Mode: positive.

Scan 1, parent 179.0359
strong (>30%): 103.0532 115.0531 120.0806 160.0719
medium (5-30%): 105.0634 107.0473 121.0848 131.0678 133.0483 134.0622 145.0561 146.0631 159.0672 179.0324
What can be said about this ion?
Ion formula probably C9H8ClN2+. Possibly formed in the source. Some main peaks are unassigned, so the spectrum may be mixed. Eluted at 83 s.

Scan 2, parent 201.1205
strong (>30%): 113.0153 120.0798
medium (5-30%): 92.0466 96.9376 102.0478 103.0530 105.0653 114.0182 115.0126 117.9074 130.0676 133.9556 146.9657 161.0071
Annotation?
Formula: undetermined. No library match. Eluted at 152 s.

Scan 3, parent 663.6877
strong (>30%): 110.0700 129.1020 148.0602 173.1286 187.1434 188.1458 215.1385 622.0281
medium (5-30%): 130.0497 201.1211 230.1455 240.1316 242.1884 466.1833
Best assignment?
Low-mass fragments fit 130.0497 C5H8NO3+. Formula: undetermined. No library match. Eluted at 188 s.

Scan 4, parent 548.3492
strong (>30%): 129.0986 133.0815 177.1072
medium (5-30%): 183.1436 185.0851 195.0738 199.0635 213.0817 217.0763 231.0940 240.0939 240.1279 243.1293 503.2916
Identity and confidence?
Neutral losses: C2H7N to 503.2916. Formula: undetermined. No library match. Eluted at 219 s.

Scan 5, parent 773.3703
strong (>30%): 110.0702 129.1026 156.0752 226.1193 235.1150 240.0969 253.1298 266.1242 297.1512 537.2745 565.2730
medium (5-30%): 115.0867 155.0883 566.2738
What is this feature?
Low-mass fragments fit 115.0867 C5H11N2O+. Formula: undetermined. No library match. Eluted at 233 s.

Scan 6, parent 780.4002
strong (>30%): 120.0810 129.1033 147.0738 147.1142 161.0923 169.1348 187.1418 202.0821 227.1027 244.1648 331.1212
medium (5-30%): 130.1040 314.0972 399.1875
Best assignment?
Low-mass fragments fit 120.0810 C8H10N+. Often a marker: 120.0810 (phenylalanine immonium); isomers are possible. Formula: undetermined. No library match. Eluted at 259 s.

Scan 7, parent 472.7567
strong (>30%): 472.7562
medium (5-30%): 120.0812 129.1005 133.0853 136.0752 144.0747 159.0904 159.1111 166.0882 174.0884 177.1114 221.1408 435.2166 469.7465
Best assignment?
Low-mass fragments fit 120.0812 C8H10N+. Often a marker: 120.0812 (phenylalanine immonium); isomers are possible. Formula: undetermined. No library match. Eluted at 278 s.

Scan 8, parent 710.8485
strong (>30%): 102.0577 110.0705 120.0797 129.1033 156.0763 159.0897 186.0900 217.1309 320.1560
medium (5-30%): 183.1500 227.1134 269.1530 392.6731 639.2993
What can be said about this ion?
Low-mass fragments fit 129.1033 C6H13N2O+. Formula: undetermined. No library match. Eluted at 280 s.

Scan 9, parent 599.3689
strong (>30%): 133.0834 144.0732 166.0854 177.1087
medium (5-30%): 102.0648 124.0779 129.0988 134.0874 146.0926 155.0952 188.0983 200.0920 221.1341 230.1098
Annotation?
Low-mass fragments fit 102.0648 C3H8N3O+. Formula: undetermined. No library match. Eluted at 302 s.

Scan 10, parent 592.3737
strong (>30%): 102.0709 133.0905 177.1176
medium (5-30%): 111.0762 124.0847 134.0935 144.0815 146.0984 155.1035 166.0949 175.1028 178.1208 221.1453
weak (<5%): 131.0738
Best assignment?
Ion formula probably C30H50N5O7+. This spectrum alone may not be enough to confirm it. Some main peaks are unassigned, so the spectrum may be mixed. Eluted at 334 s.

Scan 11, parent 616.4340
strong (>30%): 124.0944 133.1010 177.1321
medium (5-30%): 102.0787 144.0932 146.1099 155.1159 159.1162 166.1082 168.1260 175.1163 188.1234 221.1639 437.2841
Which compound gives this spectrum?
Low-mass fragments fit 159.1162 C12H15+, 133.1010 C10H13+. Formula: undetermined. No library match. Eluted at 337 s.

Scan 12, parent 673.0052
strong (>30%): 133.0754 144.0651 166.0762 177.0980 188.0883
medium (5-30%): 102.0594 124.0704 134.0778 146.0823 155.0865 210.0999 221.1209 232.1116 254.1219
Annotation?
Low-mass fragments fit 144.0651 C6H10NO3+, 133.0754 C8H9N2+. Formula: undetermined. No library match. Eluted at 342 s.

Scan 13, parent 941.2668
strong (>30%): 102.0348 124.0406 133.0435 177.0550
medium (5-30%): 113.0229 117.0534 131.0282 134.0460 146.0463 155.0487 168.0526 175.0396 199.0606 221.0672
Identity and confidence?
Low-mass fragments fit 117.0534 C5H9O3+, 113.0229 C5H5O3+, 102.0348 C7H4N+. Formula: undetermined. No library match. Eluted at 383 s.

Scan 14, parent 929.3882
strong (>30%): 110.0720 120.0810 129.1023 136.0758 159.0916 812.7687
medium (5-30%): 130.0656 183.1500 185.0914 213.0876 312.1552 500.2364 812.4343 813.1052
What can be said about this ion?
Low-mass fragments fit 130.0656 C9H8N+, 120.0810 C8H10N+. Often a marker: 130.0656 (indole methylene), 120.0810 (phenylalanine immonium); isomers are possible. Formula: undetermined. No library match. Eluted at 398 s.

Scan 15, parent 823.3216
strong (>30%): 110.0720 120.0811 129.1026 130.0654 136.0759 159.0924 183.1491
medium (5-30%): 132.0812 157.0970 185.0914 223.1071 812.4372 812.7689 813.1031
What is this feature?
Low-mass fragments fit 132.0812 C9H10N+, 130.0654 C9H8N+, 129.1026 C6H13N2O+, 120.0811 C8H10N+. Often a marker: 130.0654 (indole methylene), 120.0811 (phenylalanine immonium); isomers are possible. Formula: undetermined. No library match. Eluted at 399 s.

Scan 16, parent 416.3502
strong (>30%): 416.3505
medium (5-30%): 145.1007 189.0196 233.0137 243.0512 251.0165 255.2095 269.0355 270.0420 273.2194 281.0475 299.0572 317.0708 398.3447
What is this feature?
Tentatively Tomatidine, CC1CCC2(NC1)OC1CC3C4CCC5CC(O)CCC5(C)C4CCC3(C)C1C2C (C27H45NO2, [M+H]+). Eluted at 414 s.

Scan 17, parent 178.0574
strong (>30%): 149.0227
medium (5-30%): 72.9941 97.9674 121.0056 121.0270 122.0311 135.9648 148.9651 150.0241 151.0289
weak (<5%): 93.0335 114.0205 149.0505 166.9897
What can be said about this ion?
Ion formula C10H9O3+; adduct and structure open. The selected precursor is its M+1 isotope peak. Eluted at 416 s.

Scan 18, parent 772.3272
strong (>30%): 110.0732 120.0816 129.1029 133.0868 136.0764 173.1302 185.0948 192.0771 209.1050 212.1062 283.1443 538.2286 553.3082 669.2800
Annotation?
Low-mass fragments fit 136.0764 C8H10NO+, 129.1029 C6H13N2O+, 120.0816 C8H10N+. Often a marker: 136.0764 (tyrosine immonium), 120.0816 (phenylalanine immonium); isomers are possible. Formula: undetermined. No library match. Eluted at 419 s.

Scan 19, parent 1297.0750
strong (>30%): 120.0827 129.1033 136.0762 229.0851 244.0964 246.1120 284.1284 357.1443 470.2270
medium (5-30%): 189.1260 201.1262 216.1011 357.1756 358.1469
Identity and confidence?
Low-mass fragments fit 136.0762 C8H10NO+. Often a marker: 136.0762 (tyrosine immonium); isomers are possible. Formula: undetermined. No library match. Eluted at 420 s.

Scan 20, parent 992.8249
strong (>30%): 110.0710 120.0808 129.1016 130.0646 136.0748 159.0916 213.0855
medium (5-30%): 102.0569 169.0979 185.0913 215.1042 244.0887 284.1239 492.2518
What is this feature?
Low-mass fragments fit 130.0646 C9H8N+, 120.0808 C8H10N+. Often a marker: 130.0646 (indole methylene), 120.0808 (phenylalanine immonium); isomers are possible. Formula: undetermined. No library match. Eluted at 424 s.

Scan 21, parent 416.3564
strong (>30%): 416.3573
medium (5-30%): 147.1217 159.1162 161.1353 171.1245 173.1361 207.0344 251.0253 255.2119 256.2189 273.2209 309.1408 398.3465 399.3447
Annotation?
Neutral losses: H2O to 398.3465. Low-mass fragments fit 159.1162 C12H15+. Formula: undetermined. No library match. Eluted at 443 s.

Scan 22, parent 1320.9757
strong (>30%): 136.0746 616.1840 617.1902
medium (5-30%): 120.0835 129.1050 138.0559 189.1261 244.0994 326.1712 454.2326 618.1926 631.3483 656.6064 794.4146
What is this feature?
Formula: undetermined. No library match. Eluted at 443 s.

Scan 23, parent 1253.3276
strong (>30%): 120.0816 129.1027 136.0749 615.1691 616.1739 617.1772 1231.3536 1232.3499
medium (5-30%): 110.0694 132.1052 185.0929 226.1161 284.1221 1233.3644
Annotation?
Low-mass fragments fit 129.1027 C6H13N2O+, 120.0816 C8H10N+. Often a marker: 120.0816 (phenylalanine immonium); isomers are possible. Formula: undetermined. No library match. Eluted at 449 s.

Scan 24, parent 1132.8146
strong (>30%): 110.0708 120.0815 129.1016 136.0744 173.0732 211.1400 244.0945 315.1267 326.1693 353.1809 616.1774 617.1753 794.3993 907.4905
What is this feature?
Low-mass fragments fit 120.0815 C8H10N+. Often a marker: 120.0815 (phenylalanine immonium); isomers are possible. Formula: undetermined. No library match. Eluted at 451 s.

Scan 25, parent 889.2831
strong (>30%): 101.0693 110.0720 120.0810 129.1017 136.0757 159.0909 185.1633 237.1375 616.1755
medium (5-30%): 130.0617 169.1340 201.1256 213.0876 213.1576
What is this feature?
Low-mass fragments fit 169.1340 C9H17N2O+, 159.0909 C10H11N2+, 120.0810 C8H10N+, 101.0693 C4H9N2O+. Often a marker: 159.0909 (tryptophan immonium), 120.0810 (phenylalanine immonium); isomers are possible. Formula: undetermined. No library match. Eluted at 452 s.

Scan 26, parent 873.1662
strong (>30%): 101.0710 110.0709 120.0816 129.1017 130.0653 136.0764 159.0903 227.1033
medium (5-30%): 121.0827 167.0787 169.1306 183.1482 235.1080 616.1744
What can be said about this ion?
Low-mass fragments fit 136.0764 C8H10NO+, 130.0653 C9H8N+, 120.0816 C8H10N+, 101.0710 C4H9N2O+. Often a marker: 136.0764 (tyrosine immonium), 130.0653 (indole methylene), 120.0816 (phenylalanine immonium); isomers are possible. Formula: undetermined. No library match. Eluted at 459 s.

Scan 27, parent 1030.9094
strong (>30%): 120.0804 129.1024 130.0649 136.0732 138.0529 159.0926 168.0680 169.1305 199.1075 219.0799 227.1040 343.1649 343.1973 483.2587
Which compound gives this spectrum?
Low-mass fragments fit 130.0649 C9H8N+, 120.0804 C8H10N+. Often a marker: 130.0649 (indole methylene), 120.0804 (phenylalanine immonium); isomers are possible. Formula: undetermined. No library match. Eluted at 463 s.

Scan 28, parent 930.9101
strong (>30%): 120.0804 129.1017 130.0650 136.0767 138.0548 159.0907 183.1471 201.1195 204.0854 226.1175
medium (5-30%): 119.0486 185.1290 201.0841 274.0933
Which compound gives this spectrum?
Low-mass fragments fit 130.0650 C9H8N+, 120.0804 C8H10N+. Often a marker: 130.0650 (indole methylene), 120.0804 (phenylalanine immonium); isomers are possible. Formula: undetermined. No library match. Eluted at 466 s.

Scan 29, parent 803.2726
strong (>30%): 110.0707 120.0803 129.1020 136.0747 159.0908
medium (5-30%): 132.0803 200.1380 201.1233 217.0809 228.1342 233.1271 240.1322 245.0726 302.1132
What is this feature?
Low-mass fragments fit 132.0803 C9H10N+, 120.0803 C8H10N+. Often a marker: 120.0803 (phenylalanine immonium); isomers are possible. Formula: undetermined. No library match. Eluted at 473 s.

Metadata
Sample origin: Homo sapiens
MS platform: maXis
Method: aqueous extract, maXis
Material: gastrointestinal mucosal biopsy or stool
Study: Human dataset
Accession: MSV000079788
